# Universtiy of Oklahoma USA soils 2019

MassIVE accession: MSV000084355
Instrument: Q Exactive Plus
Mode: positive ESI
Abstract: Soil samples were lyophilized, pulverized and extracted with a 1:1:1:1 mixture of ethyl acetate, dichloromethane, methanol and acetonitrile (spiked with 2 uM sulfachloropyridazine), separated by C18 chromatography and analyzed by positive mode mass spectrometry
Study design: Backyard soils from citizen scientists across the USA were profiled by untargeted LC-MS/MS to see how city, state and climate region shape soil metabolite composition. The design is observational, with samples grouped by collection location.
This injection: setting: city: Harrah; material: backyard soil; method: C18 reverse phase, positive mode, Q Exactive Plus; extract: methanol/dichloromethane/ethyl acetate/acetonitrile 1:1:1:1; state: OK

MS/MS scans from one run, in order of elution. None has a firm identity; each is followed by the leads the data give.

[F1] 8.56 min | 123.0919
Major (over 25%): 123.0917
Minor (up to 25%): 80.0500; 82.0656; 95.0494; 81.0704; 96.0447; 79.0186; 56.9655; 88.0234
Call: Composition C7H11N2+; not identified further. A better scan would help confirm this.
Fragment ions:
  80.0500 C5H6N+ (C2H5N lost)
  81.0704 C6H9+ (CH2N2 lost)
  82.0656 C5H8N+ (C2H3N lost)
  123.0917 precursor

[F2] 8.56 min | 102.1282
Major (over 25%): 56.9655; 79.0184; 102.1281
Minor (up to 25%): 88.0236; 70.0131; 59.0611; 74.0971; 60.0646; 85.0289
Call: Tentative composition C6H16N+. A better scan would help confirm this. Some main peaks are unassigned, so the spectrum may be mixed.

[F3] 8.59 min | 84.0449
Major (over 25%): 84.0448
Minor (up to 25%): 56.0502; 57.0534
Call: Tentative composition C4H6NO+.
Fragment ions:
  56.0502 C3H6N+ (CO lost)
  84.0448 precursor

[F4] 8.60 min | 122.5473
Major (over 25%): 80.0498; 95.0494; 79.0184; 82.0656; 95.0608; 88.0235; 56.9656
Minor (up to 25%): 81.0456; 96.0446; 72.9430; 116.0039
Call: No confident formula. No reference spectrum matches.

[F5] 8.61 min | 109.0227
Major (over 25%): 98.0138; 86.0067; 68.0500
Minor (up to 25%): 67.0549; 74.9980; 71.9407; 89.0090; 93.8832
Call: No confident formula. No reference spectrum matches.

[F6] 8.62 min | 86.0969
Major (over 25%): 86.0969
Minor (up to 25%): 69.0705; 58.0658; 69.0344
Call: Ion C5H12N+, likely [M+H]+ of C5H11N; structure open.
Fragment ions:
  58.0658 C3H8N+ (C2H4 lost)
  69.0705 C5H9+ (NH3 lost)
  86.0969 precursor
Candidates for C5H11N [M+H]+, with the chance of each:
  Piperidine, C1CCNCC1: 20%
  3-methylbutan-1-imine, CC(C)CC=N: 10%
  2-methylbutan-1-imine, CCC(C)C=N: 4%
  something else: 66%

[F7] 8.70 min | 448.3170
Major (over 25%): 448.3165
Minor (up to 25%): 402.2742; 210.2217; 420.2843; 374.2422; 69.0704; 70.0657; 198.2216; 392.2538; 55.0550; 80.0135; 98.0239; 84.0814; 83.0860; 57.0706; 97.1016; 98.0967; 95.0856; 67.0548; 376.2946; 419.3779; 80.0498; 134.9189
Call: Tentative composition C25H42N3O4+.
Fragment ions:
  55.0550 C4H7+
  57.0706 C4H9+
  67.0548 C5H7+
  69.0704 C5H9+
  70.0657 C4H8N+
  80.0135 C4H2NO+
  80.0498 C5H6N+
  83.0860 C6H11+
  84.0814 C5H10N+
  95.0856 C7H11+
  97.1016 C7H13+
  98.0239 C4H4NO2+
  98.0967 C6H12N+
  198.2216 C13H28N+
  210.2217 C14H28N+
  374.2422 C21H32N3O3+ (C4H10O lost)
  376.2946 C22H38N3O2+ (C3H4O2 lost)
  392.2538 C21H34N3O4+ (C4H8 lost)
  402.2742 C23H36N3O3+ (C2H6O lost)
  420.2843 C23H38N3O4+ (C2H4 lost)
  448.3165 precursor

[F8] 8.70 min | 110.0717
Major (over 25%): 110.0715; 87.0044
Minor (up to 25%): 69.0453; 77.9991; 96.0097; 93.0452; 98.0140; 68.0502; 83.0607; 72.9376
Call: Ion C5H8N3+, likely [M+H]+ of C5H7N3; structure open.

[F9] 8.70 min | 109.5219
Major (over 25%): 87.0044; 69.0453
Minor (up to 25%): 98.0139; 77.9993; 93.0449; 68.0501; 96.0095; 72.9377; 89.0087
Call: No confident formula. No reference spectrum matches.

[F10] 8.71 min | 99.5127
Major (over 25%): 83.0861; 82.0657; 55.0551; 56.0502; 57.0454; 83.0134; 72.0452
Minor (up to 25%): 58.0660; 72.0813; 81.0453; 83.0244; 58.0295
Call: No confident formula. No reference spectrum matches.

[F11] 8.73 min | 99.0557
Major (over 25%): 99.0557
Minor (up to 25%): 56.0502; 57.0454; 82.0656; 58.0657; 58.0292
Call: Tentative composition C4H7N2O+.
Fragment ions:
  56.0502 C3H6N+ (HNCO lost)
  57.0454 C2H5N2+ (C2H2O lost)
  58.0292 C2H4NO+ (C2H3N lost)
  99.0557 precursor

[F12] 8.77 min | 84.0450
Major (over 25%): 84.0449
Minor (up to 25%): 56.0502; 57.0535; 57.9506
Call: Composition C4H6NO+; not identified further. A better scan would help confirm this.
Fragment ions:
  56.0502 C3H6N+ (CO lost)
  84.0449 precursor

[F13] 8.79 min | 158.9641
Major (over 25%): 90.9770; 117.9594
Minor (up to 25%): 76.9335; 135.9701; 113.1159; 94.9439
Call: Likely inorganic or metal-containing ion.

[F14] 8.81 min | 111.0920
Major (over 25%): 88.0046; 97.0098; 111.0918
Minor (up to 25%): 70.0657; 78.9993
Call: Composition C6H11N2+; not identified further. A better scan would help confirm this. Some main peaks are unassigned, so the spectrum may be mixed.

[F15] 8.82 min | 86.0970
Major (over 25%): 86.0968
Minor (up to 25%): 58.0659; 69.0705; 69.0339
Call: Ion C5H12N+, likely [M+H]+ of C5H11N; structure open.
Fragment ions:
  58.0659 C3H8N+ (C2H4 lost)
  69.0705 C5H9+ (NH3 lost)
  86.0968 precursor
Candidates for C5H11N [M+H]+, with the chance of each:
  Piperidine, C1CCNCC1: 41%
  3-methylbutan-1-imine, CC(C)CC=N: 10%
  2-methylbutan-1-imine, CCC(C)C=N: 4%
  something else: 45%

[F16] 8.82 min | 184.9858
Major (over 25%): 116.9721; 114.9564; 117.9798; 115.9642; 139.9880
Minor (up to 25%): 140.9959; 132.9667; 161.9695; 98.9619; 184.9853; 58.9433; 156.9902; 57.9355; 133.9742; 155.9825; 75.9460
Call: Likely inorganic or metal-containing ion.

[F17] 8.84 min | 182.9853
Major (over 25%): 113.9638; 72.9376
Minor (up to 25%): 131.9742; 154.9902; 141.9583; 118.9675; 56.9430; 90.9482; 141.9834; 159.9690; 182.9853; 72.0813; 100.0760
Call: Likely inorganic or metal-containing ion.

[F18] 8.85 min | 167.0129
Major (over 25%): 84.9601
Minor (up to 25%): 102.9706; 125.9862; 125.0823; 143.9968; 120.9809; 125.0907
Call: Likely inorganic or metal-containing ion.

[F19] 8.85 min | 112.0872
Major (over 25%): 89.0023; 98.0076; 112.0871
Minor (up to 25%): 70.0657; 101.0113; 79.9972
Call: Ion C5H10N3+, likely [M+H]+ of C5H9N3; structure open. Some main peaks are unassigned, so the spectrum may be mixed.
